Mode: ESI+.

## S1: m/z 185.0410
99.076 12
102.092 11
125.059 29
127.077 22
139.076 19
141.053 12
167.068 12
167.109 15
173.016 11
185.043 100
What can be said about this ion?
No confident match or formula. Elutes at 0.8 min.

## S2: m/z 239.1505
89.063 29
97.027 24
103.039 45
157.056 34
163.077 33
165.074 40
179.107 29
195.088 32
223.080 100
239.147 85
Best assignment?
Ion formula probably C10H23O6+. A better scan would help confirm this. Elutes at 0.9 min.

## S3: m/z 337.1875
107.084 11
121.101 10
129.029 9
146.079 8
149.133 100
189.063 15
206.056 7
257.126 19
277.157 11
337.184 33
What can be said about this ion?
By mass alone: 149.133 C11H17+, 121.101 C9H13+. Ranked ion formulas (unconfirmed): C16H25N4O4+ (score 0.10, explains 74%). Elutes at 2.3 min.

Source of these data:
Study organism: Homo sapiens
Acquired on: maXis
Preparation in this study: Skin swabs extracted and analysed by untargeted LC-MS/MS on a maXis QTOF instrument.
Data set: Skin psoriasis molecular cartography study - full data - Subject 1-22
